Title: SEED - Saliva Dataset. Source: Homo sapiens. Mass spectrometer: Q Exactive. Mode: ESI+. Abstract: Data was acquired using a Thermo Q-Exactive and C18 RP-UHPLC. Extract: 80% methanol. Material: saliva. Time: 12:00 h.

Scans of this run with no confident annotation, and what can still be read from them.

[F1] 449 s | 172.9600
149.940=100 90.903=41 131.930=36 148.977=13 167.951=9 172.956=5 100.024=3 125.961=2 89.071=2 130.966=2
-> Reads as inorganic or metal-containing ion.

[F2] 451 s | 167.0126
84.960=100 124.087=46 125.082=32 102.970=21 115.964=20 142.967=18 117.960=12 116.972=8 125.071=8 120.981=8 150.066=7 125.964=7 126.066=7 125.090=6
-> Reads as inorganic or metal-containing ion.

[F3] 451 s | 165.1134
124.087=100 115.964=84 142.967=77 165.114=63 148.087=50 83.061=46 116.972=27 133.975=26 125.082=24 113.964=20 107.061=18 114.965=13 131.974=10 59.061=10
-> Tentative composition C8H13N4+.

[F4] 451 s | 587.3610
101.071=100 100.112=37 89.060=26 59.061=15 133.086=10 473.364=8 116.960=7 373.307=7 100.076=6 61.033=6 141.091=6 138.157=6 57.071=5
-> Fragments with one fitting formula: 133.086 C6H13O3+, 101.071 C4H9N2O+, 100.112 C6H14N+, 100.076 C5H10NO+, 89.060 C4H9O2+, 59.061 C2H7N2+, 57.071 C4H9+. Possible markers: 89.060 (polyethylene glycol unit).

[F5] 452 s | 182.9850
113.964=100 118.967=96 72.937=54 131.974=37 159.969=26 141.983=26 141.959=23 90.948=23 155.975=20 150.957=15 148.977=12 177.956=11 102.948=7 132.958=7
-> Reads as inorganic or metal-containing ion.

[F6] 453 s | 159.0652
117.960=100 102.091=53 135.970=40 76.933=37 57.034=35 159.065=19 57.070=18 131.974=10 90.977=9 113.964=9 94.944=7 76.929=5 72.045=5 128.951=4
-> Reads as inorganic or metal-containing ion. This scan alone may not settle the call.

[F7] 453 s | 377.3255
89.060=100 71.086=37[C5H11+] 133.086=35 57.070=22[C4H9+] 195.123=20[C8H19O5+] 85.101=10[C6H13+] 120.922=6 367.810=6 151.096=5[C6H15O4+] 99.995=5 105.030=4
-> [M+H]+ of C21H44O5; a weak lead is 2-[2-[2-(2-tridecoxyethoxy)ethoxy]ethoxy]ethanol, CCCCCCCCCCCCCOCCOCCOCCOCCO or something close to it. Likely class: Organooxygen compounds.
Candidates for C21H44O5 [M+H]+, with the chance of each: 2-[2-[2-(2-tridecoxyethoxy)ethoxy]ethoxy]ethanol, CCCCCCCCCCCCCOCCOCCOCCOCCO 58%; not listed 42%

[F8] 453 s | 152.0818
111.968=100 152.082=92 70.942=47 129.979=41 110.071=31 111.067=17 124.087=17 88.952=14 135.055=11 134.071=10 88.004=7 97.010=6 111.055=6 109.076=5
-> Tentative composition C7H10N3O+. This scan alone may not settle the call.

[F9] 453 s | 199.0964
74.097=100 199.097=85[precursor] 91.054=79[C7H7+] 141.055=59[C7H9O3+ (loss of C3H6O)] 59.050=57[C3H7O+] 158.154=25 100.076=25 81.034=18[C5H5O+] 109.028=17[C6H5O2+ (loss of C4H10O2)] 117.960=9 140.047=6 95.049=5[C6H7O+] 67.055=4
-> Likely formula C10H14O4 ([M+H]+, ion C10H15O4+).

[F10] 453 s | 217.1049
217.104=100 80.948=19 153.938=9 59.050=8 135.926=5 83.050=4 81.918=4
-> Reads as inorganic or metal-containing ion. This scan alone may not settle the call.

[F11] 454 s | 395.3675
395.366=100[precursor] 145.101=77[C11H13+] 159.117=66[C12H15+] 147.117=47[C11H15+] 95.086=35[C7H11+] 71.086=31[C5H11+] 81.070=30[C6H9+] 133.101=28[C10H13+] 69.070=23[C5H9+] 83.086=22[C6H11+] 93.070=22[C7H9+] 109.101=21[C8H13+] 57.071=17[C4H9+] 105.070=14[C8H9+]
-> Likely formula C29H50O2 ([M+H-2H2O]+, ion C29H47+). Likely class: Steroids and steroid derivatives.

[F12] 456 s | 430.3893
311.295=100[C20H39O2+] 319.109=25 375.174=24 57.070=20[C4H9+] 430.389=13[precursor] 263.047=12 304.304=6 149.845=5 193.148=5
-> Tentative composition C25H52NO4+. This scan alone may not settle the call.

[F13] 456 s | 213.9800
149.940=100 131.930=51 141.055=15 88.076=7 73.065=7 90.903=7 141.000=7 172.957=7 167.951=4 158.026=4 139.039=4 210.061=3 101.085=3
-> Reads as inorganic or metal-containing ion.

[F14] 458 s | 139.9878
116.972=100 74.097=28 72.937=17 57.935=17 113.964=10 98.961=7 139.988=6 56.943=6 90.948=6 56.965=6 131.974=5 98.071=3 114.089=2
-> Reads as inorganic or metal-containing ion. This scan alone may not settle the call.

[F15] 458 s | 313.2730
313.273=100[precursor] 57.070=75[C4H9+] 71.086=54[C5H11+] 85.101=36[C6H13+] 95.086=32[C7H11+] 109.101=20[C8H13+] 57.034=12[C3H5O+] 69.070=12[C5H9+] 83.086=10[C6H11+] 81.070=9[C6H9+] 67.055=9[C5H7+] 123.117=9[C9H15+] 257.249=8 239.235=8
-> Likely the lipid MG 16:0 (C19H38O4, [M+H-H2O]+).

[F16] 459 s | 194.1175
194.117=100[precursor] 135.044=63[C8H7O2+ (loss of C3H9N)] 58.066=19[C3H8N+] 111.968=6 148.977=5 107.049=4[C7H7O+ (loss of C4H9NO)] 136.047=3 112.967=2 130.989=1
-> Likely formula C11H15NO2 ([M+H]+, ion C11H16NO2+). This scan alone may not settle the call.
Candidates for C11H15NO2 [M+H]+, with the chance of each: Butyl 4-aminobenzoate, CCCCOC(=O)c1ccc(N)cc1 29%; pentyl pyridine-4-carboxylate, CCCCCOC(=O)c1ccncc1 4%; not listed 67%

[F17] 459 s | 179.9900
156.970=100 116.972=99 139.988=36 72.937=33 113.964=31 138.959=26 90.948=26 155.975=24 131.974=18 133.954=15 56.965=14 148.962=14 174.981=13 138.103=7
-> Reads as inorganic or metal-containing ion.

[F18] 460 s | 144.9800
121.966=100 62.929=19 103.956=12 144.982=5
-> Reads as inorganic or metal-containing ion.

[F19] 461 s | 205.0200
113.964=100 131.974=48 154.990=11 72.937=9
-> Reads as inorganic or metal-containing ion.

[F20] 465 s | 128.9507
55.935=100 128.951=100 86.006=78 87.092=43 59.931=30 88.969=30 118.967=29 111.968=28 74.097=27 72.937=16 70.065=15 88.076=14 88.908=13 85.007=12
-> Reads as inorganic or metal-containing ion. This scan alone may not settle the call.

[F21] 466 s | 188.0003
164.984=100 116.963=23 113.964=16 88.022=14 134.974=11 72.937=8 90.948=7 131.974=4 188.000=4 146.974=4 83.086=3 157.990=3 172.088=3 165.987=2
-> Reads as inorganic or metal-containing ion.

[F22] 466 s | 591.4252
411.362=100[C29H47O+] 81.070=20[C6H9+] 412.365=20 429.372=5[C29H49O2+] 505.752=3 331.018=3 107.049=3 109.102=3 189.860=3 112.941=3
-> [M+H]+ of C35H58O7; a weak lead is CCC(CCC(C)C1CCC2C3C(=O)C=C4CC(OC5OC(CO)C(O)C(O)C5O)CCC4(C)C3CCC12C)C(C)C or something close to it. Likely class: Steroids and steroid derivatives.
Candidates for C35H58O7 [M+H]+, with the chance of each: CCC(CCC(C)C1CCC2C3C(=O)C=C4CC(OC5OC(CO)C(O)C(O)C5O)CCC4(C)C3CCC12C)C(C)C 65%; not listed 35%

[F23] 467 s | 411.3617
411.362=100[precursor] 81.070=36[C6H9+] 230.954=5 400.271=5 103.979=5 214.164=5 83.085=5[C6H11+] 57.070=4[C4H9+] 230.163=4 176.900=4 65.051=4
-> Tentative composition C29H47O+.
Candidates for C29H46O [M+H]+, with the chance of each: Stigmasta-3,5-dien-7-one, CCC(CCC(C)C1CCC2C3C(=O)C=C4C=CCCC4(C)C3CCC12C)C(C)C 20%; CCC(C=CC(C)C1CCC2C3CC(=O)C4=CCCCC4(C)C3CCC12C)C(C)C 4%; CCCCCC1(C=O)CCC(c2ccc(CCC3CCC(CCC)CC3)cc2)CC1 3%; not listed 73%

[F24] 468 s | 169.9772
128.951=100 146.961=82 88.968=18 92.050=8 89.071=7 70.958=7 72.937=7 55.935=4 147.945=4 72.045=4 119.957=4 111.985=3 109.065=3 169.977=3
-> Reads as inorganic or metal-containing ion.

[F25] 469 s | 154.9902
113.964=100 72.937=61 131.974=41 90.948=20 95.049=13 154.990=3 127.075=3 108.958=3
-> Reads as inorganic or metal-containing ion.

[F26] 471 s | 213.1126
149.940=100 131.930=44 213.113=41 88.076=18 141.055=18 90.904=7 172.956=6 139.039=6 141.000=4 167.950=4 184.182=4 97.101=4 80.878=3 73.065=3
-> Reads as inorganic or metal-containing ion.

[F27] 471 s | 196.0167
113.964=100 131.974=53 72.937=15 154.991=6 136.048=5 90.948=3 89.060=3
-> Reads as inorganic or metal-containing ion.

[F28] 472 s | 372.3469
106.086=100[C4H12NO2+] 88.076=48[C4H10NO+] 311.295=12[C20H39O2+ (loss of C2H7NO)] 70.065=10[C4H8N+] 372.348=9[precursor] 57.070=3 354.336=2
-> Likely N,N-bis(2-hydroxyethyl)octadecanamide, CCCCCCCCCCCCCCCCCC(=O)N(CCO)CCO or a close isomer (C22H45NO3, [M+H]+). Likely class: Fatty Acyls.
Candidates for C22H45NO3 [M+H]+, with the chance of each: N,N-bis(2-hydroxyethyl)octadecanamide, CCCCCCCCCCCCCCCCCC(=O)N(CCO)CCO 77%; not listed 23%

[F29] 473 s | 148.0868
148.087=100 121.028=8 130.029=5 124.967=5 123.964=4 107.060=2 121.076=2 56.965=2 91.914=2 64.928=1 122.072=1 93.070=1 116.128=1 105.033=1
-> Tentative composition C8H10N3+.
